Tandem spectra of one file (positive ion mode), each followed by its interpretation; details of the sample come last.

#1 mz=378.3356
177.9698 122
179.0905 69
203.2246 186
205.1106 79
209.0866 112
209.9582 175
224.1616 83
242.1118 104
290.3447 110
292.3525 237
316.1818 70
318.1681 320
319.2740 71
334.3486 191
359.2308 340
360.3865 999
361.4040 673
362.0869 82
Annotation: Composition C22H45NNaO2+; not identified further. This ion alone may not settle the call. Some main peaks are unassigned, so the spectrum may be mixed. Observed at 29.9 min.

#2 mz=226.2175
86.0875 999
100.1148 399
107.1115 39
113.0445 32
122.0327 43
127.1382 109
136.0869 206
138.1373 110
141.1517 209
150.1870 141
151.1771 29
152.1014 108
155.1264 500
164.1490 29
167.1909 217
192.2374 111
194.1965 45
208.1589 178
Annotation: Tentative composition C14H28NO+. This scan alone may not settle the call. Some main peaks are unassigned, so the spectrum may be mixed. Observed at 29.9 min.

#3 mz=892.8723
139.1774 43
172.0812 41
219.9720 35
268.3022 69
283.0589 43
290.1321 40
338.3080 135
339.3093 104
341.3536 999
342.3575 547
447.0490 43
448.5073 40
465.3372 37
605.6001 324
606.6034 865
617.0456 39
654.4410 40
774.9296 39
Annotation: Tentative composition C57H114NO5+. This scan alone may not settle the call. Observed at 29.9 min.

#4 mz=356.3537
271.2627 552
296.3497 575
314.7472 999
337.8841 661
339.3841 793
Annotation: Composition C22H46NO2+; not identified further. Observed at 30.0 min.

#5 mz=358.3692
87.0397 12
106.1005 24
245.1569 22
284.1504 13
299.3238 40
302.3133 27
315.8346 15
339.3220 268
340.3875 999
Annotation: Tentative composition C22H48NO2+. Observed at 30.0 min.

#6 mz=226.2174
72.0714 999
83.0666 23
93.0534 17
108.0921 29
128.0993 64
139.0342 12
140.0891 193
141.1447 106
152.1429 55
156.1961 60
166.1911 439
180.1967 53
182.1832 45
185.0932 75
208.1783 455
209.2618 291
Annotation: Tentative composition C14H28NO+. This scan alone may not settle the call. Some main peaks are unassigned, so the spectrum may be mixed. Observed at 30.1 min.

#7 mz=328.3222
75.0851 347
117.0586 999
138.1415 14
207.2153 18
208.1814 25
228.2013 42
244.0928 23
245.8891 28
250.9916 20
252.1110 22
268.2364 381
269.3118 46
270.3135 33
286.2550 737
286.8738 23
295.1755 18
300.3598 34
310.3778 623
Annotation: Composition C20H42NO2+; not identified further. Some main peaks are unassigned, so the spectrum may be mixed. Observed at 30.1 min.

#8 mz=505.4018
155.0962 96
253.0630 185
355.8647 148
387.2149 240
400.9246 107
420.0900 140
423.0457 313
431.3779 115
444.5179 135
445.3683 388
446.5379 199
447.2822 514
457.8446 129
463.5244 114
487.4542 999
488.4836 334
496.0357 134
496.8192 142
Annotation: Tentative composition C30H53N2O4+. This scan alone may not settle the call. Some main peaks are unassigned, so the spectrum may be mixed. Observed at 30.1 min.

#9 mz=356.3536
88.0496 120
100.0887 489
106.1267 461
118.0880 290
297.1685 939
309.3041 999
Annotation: Composition C22H46NO2+; not identified further. Some main peaks are unassigned, so the spectrum may be mixed. Observed at 30.1 min.

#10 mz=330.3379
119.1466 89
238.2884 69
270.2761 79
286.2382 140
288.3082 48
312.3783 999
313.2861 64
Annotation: Tentative composition C20H44NO2+. Some main peaks are unassigned, so the spectrum may be mixed. Observed at 30.2 min.

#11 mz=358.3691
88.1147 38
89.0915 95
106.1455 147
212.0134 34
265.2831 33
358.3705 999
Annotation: Tentative composition C22H48NO2+. Observed at 30.2 min.

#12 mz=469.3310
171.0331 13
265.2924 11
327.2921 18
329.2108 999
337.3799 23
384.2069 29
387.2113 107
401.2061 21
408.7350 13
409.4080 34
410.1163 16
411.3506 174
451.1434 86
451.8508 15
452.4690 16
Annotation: Likely formula C28H46O4 ([M+Na]+, ion C28H46NaO4+). Class: Benzene and substituted derivatives. This scan alone may not settle the call. Confidence 0.71. Observed at 30.2 min.
Peak formulas, by exact mass: m/z 329.2108 C19H30NaO3+

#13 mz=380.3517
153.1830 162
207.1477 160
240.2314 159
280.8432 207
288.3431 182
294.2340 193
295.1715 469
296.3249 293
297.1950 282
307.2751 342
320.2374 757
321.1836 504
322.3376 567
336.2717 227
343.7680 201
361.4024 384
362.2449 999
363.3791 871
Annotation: Tentative composition C22H47NNaO2+. This ion alone may not settle the call. Some main peaks are unassigned, so the spectrum may be mixed. Observed at 30.2 min.

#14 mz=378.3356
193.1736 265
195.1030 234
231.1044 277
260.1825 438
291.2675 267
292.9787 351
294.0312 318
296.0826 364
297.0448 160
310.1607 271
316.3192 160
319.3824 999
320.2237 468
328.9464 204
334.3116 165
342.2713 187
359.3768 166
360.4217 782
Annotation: Tentative composition C22H45NNaO2+. This ion alone may not settle the call. Some main peaks are unassigned, so the spectrum may be mixed. Observed at 30.2 min.

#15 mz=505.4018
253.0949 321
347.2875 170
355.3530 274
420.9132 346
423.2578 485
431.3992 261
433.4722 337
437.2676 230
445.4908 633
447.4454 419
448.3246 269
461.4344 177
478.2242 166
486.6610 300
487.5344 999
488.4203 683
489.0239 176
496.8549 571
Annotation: Tentative composition C30H53N2O4+. This scan alone may not settle the call. Some main peaks are unassigned, so the spectrum may be mixed. Observed at 30.2 min.

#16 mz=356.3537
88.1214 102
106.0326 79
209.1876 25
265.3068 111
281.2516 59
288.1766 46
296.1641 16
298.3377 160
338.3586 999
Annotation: Composition C22H46NO2+; not identified further. Some main peaks are unassigned, so the spectrum may be mixed. Observed at 30.3 min.

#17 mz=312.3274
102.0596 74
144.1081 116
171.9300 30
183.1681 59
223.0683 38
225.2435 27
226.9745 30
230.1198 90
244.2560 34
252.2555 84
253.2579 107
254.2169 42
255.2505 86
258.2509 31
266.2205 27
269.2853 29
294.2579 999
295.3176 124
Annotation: Tentative composition C20H42NO+. This ion alone may not settle the call. Some main peaks are unassigned, so the spectrum may be mixed. Observed at 30.3 min.

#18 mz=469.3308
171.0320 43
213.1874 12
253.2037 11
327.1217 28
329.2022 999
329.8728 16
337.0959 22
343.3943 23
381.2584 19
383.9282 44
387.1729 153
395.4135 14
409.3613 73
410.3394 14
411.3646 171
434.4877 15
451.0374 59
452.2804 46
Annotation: Tentative composition C28H46NaO4+. This scan alone may not settle the call. Some main peaks are unassigned, so the spectrum may be mixed. Observed at 30.3 min.

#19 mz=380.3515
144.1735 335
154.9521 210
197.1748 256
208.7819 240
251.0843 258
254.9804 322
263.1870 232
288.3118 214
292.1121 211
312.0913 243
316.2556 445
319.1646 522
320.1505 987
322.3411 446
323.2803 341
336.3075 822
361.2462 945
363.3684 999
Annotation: Tentative composition C22H47NNaO2+. This ion alone may not settle the call. Some main peaks are unassigned, so the spectrum may be mixed. Observed at 30.4 min.

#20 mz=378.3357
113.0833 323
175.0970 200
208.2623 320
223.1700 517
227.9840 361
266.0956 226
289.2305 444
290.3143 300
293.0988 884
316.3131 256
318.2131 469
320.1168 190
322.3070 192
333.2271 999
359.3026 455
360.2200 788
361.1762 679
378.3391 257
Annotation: Composition C22H45NNaO2+; not identified further. This ion alone may not settle the call. Some main peaks are unassigned, so the spectrum may be mixed. Observed at 30.4 min.

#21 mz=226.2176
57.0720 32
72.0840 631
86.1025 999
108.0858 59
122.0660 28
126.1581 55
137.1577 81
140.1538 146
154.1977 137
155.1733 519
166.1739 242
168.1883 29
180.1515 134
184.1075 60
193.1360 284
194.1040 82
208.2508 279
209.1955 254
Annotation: Tentative composition C14H28NO+. Some main peaks are unassigned, so the spectrum may be mixed. Observed at 30.4 min.

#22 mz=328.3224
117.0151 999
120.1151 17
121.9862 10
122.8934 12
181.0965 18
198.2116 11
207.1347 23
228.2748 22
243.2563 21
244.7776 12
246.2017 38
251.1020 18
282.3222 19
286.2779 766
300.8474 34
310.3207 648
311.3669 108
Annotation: Tentative composition C20H42NO2+. This scan alone may not settle the call. Some main peaks are unassigned, so the spectrum may be mixed. Observed at 30.4 min.

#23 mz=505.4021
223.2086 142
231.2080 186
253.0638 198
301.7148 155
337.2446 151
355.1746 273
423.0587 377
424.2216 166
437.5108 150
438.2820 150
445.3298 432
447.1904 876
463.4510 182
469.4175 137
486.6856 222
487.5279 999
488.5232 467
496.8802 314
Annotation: Tentative composition C30H53N2O4+. This scan alone may not settle the call. Some main peaks are unassigned, so the spectrum may be mixed. Observed at 30.4 min.

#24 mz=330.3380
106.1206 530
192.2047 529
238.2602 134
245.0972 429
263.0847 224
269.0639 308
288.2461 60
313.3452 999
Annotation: Tentative composition C20H44NO2+. Some main peaks are unassigned, so the spectrum may be mixed. Observed at 30.5 min.

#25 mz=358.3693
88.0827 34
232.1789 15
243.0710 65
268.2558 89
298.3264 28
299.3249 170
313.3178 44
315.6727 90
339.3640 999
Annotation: Tentative composition C22H48NO2+. Some main peaks are unassigned, so the spectrum may be mixed. Observed at 30.5 min.

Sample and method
Source: Homo sapiens
Acquired on: LTQ Orbitrap Velos
Treatment: viral protein NSP11 plasmid
Time: 48 h
Strain: HEK293T
Material: cells
Study: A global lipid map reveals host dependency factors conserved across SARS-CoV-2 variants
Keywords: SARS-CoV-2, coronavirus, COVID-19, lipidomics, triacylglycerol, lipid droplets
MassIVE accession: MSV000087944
